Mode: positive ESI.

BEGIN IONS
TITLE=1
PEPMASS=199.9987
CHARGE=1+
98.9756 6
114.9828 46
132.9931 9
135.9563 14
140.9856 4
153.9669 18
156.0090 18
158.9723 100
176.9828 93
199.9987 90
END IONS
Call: Reads as inorganic or metal-containing ion. Estimated probability 0.80. It comes off at 8.2 min. CE 30.

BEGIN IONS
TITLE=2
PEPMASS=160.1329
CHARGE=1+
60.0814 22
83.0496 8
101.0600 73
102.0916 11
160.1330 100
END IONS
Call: Tentatively (2-hydroxy-4-oxopentyl)-trimethylazanium, CC(=O)CC(O)C[N+](C)(C)C (C8H18NO2, [M]+). Estimated probability 0.62. It comes off at 8.2 min. CE 30.
Peaks: 60.0814 = C3H10N+; 83.0496 = C5H7O+ (C3H11NO lost); 101.0600 = C5H9O2+ (C3H9N lost); 102.0916 = C5H12NO+ (C3H6O lost); 160.1330 = C8H18NO2+ precursor
Structure candidates for C8H18NO2 [M]+, most likely first: (2-hydroxy-4-oxopentyl)-trimethylazanium, CC(=O)CC(O)C[N+](C)(C)C (0.62); not listed (0.38)

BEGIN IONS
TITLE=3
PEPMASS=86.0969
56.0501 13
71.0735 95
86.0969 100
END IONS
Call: Ion formula probably C5H12N+. Estimated probability 0.84. It comes off at 8.2 min. CE 30.
Peaks: 56.0501 = C3H6N+ (C2H6 lost); 86.0969 = C5H12N+ precursor
Structure candidates, most likely first: n,n,n-trimethylethenaminium, C=C[N+](C)(C)C as [M]+ (0.17); diethyl(methanidylidene)azanium, [CH-]=[N+](CC)CC as [M+H]+ (0.07); N-ethenyl-N-methylethanamine, C=CN(C)CC as [M+H]+ (0.03); not listed (0.73)

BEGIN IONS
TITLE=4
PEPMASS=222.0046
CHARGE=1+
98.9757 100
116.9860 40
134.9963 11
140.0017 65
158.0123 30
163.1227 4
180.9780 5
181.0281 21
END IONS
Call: Reads as calcium adduct ion (CaC6H9NO4Na+). Estimated probability 0.94. The spectrum may be mixed. It comes off at 8.2 min. CE 30.

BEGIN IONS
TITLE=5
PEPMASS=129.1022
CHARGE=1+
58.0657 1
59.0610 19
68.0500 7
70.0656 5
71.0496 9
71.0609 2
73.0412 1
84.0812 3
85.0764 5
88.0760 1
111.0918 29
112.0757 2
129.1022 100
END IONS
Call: C6H13N2O+; most likely C6H12N2O as [M+H]+. No structure assigned. Estimated probability 0.77. It comes off at 8.2 min. CE 30.
Peaks: 58.0657 = C3H8N+ (C3H5NO lost); 59.0610 = C2H7N2+ (C4H6O lost); 68.0500 = C4H6N+ (C2H7NO lost); 70.0656 = C4H8N+ (C2H5NO lost); 71.0496 = C4H7O+ (C2H6N2 lost); 71.0609 = C3H7N2+ (C3H6O lost); 84.0812 = C5H10N+ (CH3NO lost); 85.0764 = C4H9N2+ (C2H4O lost); 88.0760 = C4H10NO+ (C2H3N lost); 111.0918 = C6H11N2+ (H2O lost); 112.0757 = C6H10NO+ (NH3 lost); 129.1022 = C6H13N2O+ precursor

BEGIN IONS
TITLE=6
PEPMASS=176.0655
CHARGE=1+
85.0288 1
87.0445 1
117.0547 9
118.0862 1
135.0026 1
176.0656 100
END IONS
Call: No confident match or formula. It comes off at 8.2 min. CE 30.

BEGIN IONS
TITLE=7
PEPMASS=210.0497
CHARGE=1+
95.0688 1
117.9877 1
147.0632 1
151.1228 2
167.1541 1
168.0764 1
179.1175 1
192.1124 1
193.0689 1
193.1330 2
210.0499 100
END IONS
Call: Not annotated. It comes off at 8.2 min. CE 30.

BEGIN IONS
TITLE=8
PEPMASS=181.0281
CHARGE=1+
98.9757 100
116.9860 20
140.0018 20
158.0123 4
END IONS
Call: Reads as calcium adduct ion (CaC6H9N2O2+). Estimated probability 0.89. It comes off at 8.2 min. CE 30.

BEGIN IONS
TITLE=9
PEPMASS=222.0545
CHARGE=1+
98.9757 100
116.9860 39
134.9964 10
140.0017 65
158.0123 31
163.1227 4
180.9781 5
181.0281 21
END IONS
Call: Reads as calcium adduct ion (CaC8H12N3O2+). Estimated probability 0.70. It comes off at 8.2 min. CE 30.

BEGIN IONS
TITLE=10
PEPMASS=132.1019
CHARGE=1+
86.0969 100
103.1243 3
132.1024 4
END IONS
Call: C6H14NO2+; most likely C6H13NO2 as [M+H]+. No structure assigned. Estimated probability 0.72. It comes off at 8.3 min. CE 30.
Peaks: 86.0969 = C5H12N+ (CH2O2 lost); 132.1024 = C6H14NO2+ precursor
Structure candidates for C6H13NO2 [M+H]+, most likely first: Leucine, CC(C)CC(N)C(=O)O (0.14); Isoleucine, CCC(C)C(N)C(=O)O (0.05); not listed (0.81)

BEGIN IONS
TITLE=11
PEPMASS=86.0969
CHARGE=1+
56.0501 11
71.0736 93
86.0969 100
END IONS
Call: Ion formula probably C5H12N+. Estimated probability 0.84. It comes off at 8.3 min. CE 30.
Peaks: 56.0501 = C3H6N+ (C2H6 lost); 86.0969 = C5H12N+ precursor
Structure candidates, most likely first: n,n,n-trimethylethenaminium, C=C[N+](C)(C)C as [M]+ (0.17); diethyl(methanidylidene)azanium, [CH-]=[N+](CC)CC as [M+H]+ (0.07); N-ethenyl-N-methylethanamine, C=CN(C)CC as [M+H]+ (0.03); not listed (0.73)

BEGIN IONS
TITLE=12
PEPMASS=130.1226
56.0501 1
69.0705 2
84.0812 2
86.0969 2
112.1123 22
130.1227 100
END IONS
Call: Likely OCCN1CCCCC1 (C7H15NO, [M+H]+). Likely class: Piperidines. Estimated probability 0.82. It comes off at 8.3 min. CE 30.
Peaks: 56.0501 = C3H6N+ (C4H10O lost); 69.0705 = C5H9+ (C2H7NO lost); 84.0812 = C5H10N+ tetrahydropyridinium (piperidine type); 86.0969 = C5H12N+ (C2H4O lost); 112.1123 = C7H14N+ (H2O lost); 130.1227 = C7H16NO+ precursor
Structure candidates for C7H15NO [M+H]+, most likely first: OCCN1CCCCC1 (0.82); not listed (0.18)

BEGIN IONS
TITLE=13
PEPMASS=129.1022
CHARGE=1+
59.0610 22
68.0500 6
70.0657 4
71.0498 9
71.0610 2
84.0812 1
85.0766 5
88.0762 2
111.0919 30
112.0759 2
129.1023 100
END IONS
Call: C6H13N2O+; most likely C6H12N2O as [M+H]+. No structure assigned. Estimated probability 0.77. It comes off at 8.3 min. CE 30.
Peaks: 59.0610 = C2H7N2+ (C4H6O lost); 68.0500 = C4H6N+ (C2H7NO lost); 70.0657 = C4H8N+ (C2H5NO lost); 71.0498 = C4H7O+ (C2H6N2 lost); 71.0610 = C3H7N2+ (C3H6O lost); 84.0812 = C5H10N+ (CH3NO lost); 85.0766 = C4H9N2+ (C2H4O lost); 88.0762 = C4H10NO+ (C2H3N lost); 111.0919 = C6H11N2+ (H2O lost); 112.0759 = C6H10NO+ (NH3 lost); 129.1023 = C6H13N2O+ precursor

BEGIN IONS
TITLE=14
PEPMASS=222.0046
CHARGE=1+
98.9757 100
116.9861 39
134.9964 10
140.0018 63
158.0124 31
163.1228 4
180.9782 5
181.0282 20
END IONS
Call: Reads as calcium adduct ion (CaC6H9NO4Na+). Estimated probability 0.94. The spectrum may be mixed. It comes off at 8.3 min. CE 30.

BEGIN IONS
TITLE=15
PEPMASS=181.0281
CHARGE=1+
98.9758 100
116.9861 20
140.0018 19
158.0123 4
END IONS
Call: Reads as calcium adduct ion (CaC6H9N2O2+). Estimated probability 0.89. It comes off at 8.3 min. CE 30.

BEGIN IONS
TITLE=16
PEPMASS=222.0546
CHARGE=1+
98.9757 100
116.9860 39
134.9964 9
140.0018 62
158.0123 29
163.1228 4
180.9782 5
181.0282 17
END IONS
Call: Reads as calcium adduct ion (CaC8H12N3O2+). Estimated probability 0.70. It comes off at 8.3 min. CE 30.

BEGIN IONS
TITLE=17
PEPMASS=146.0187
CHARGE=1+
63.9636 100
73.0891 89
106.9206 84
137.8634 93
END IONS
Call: Reads as inorganic or metal-containing ion. Estimated probability 0.65. It comes off at 8.3 min. CE 30.

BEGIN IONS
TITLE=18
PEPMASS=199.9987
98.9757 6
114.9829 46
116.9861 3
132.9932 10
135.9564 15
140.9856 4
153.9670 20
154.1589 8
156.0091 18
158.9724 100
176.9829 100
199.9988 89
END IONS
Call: Reads as inorganic or metal-containing ion. Estimated probability 0.80. It comes off at 8.3 min. CE 30.

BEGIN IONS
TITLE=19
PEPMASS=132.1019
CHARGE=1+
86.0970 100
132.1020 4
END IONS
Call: C6H14NO2+; most likely C6H13NO2 as [M+H]+. No structure assigned. Estimated probability 0.72. It comes off at 8.3 min. CE 30.
Peaks: 86.0970 = C5H12N+ (CH2O2 lost); 132.1020 = C6H14NO2+ precursor
Structure candidates for C6H13NO2 [M+H]+, most likely first: Leucine, CC(C)CC(N)C(=O)O (0.14); Isoleucine, CCC(C)C(N)C(=O)O (0.06); not listed (0.80)

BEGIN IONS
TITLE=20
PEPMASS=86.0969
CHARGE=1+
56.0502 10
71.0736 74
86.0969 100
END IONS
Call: Ion formula probably C5H12N+. Estimated probability 0.84. It comes off at 8.3 min. CE 30.
Peaks: 56.0502 = C3H6N+ (C2H6 lost); 86.0969 = C5H12N+ precursor
Structure candidates, most likely first: n,n,n-trimethylethenaminium, C=C[N+](C)(C)C as [M]+ (0.17); diethyl(methanidylidene)azanium, [CH-]=[N+](CC)CC as [M+H]+ (0.07); N-ethenyl-N-methylethanamine, C=CN(C)CC as [M+H]+ (0.03); not listed (0.73)

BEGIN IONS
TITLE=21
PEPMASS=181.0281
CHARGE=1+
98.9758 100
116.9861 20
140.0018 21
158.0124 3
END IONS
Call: Reads as calcium adduct ion (CaC6H9N2O2+). Estimated probability 0.89. It comes off at 8.4 min. CE 30.

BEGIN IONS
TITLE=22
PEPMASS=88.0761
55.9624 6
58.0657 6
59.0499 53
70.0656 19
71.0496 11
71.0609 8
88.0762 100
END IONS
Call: Ion formula probably C4H10NO+. Estimated probability 0.88. It comes off at 8.4 min. CE 30.
Peaks: 58.0657 = C3H8N+ (CH2O lost); 59.0499 = C3H7O+ (CH3N lost); 70.0656 = C4H8N+ (H2O lost); 71.0496 = C4H7O+ (NH3 lost); 88.0762 = C4H10NO+ precursor
Structure candidates for C4H9NO [M+H]+, most likely first: 3-ethyloxiran-2-amine, CCC1OC1N (0.14); 3,3-dimethyloxiran-2-amine, CC1(C)OC1N (0.12); Isobutyramide, CC(C)C(N)=O (0.09); not listed (0.65)

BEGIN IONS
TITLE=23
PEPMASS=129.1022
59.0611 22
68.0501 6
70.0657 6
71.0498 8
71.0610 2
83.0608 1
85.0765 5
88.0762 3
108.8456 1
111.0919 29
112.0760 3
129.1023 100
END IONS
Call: C6H13N2O+; most likely C6H12N2O as [M+H]+. No structure assigned. Estimated probability 0.77. It comes off at 8.4 min. CE 30.
Peaks: 59.0611 = C2H7N2+ (C4H6O lost); 68.0501 = C4H6N+ (C2H7NO lost); 70.0657 = C4H8N+ (C2H5NO lost); 71.0498 = C4H7O+ (C2H6N2 lost); 71.0610 = C3H7N2+ (C3H6O lost); 83.0608 = C4H7N2+ (C2H6O lost); 85.0765 = C4H9N2+ (C2H4O lost); 88.0762 = C4H10NO+ (C2H3N lost); 111.0919 = C6H11N2+ (H2O lost); 112.0760 = C6H10NO+ (NH3 lost); 129.1023 = C6H13N2O+ precursor

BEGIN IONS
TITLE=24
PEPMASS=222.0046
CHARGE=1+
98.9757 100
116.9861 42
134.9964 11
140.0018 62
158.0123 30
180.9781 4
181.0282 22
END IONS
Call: Reads as calcium adduct ion (CaC6H9NO4Na+). Estimated probability 0.94. The spectrum may be mixed. It comes off at 8.4 min. CE 30.

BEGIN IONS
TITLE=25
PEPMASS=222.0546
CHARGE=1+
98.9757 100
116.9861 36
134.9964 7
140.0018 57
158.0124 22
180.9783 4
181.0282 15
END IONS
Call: Reads as calcium adduct ion (CaC8H12N3O2+). Estimated probability 0.70. It comes off at 8.4 min. CE 30.

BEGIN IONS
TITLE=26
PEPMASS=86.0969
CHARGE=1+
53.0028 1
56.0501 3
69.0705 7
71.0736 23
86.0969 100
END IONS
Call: Ion formula probably C5H12N+. Estimated probability 0.84. It comes off at 8.4 min. CE 30.
Peaks: 56.0501 = C3H6N+ (C2H6 lost); 69.0705 = C5H9+ (NH3 lost); 86.0969 = C5H12N+ precursor
Structure candidates, most likely first: n,n,n-trimethylethenaminium, C=C[N+](C)(C)C as [M]+ (0.17); diethyl(methanidylidene)azanium, [CH-]=[N+](CC)CC as [M+H]+ (0.07); N-ethenyl-N-methylethanamine, C=CN(C)CC as [M+H]+ (0.03); not listed (0.73)

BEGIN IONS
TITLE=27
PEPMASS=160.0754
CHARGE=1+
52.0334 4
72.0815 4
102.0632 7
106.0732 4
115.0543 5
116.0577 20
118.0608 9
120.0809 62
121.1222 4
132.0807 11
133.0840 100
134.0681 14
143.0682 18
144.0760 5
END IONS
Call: Ion formula C10H10NO+; adduct and structure open. This scan alone may not settle the call. Some main peaks are unassigned, so the spectrum may be mixed. It comes off at 8.4 min. CE 30.

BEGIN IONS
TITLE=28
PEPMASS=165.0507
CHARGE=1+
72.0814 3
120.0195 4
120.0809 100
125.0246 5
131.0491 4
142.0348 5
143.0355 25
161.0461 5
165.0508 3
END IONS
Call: Ion formula probably C5H13N2S2+. This ion alone may not settle the call. Some main peaks are unassigned, so the spectrum may be mixed. It comes off at 8.4 min. CE 30.

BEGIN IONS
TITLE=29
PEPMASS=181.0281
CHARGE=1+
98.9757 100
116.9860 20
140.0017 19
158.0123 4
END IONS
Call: Reads as calcium adduct ion (CaC6H9N2O2+). Estimated probability 0.89. It comes off at 8.4 min. CE 30.

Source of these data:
Organism: Mus musculus
Instrument: Thermo Q Exactive HF-X Orbitrap
Study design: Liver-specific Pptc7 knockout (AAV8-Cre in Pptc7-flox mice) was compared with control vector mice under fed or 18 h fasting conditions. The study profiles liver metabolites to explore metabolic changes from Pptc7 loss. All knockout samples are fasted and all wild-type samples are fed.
Treatment: fasting 18 h
Material: Liver
Extract: acetonitrile/methanol/water 4/4/2
Genotype: hepatic Pptc7 knockout
Method: HILIC positive mode
Dataset: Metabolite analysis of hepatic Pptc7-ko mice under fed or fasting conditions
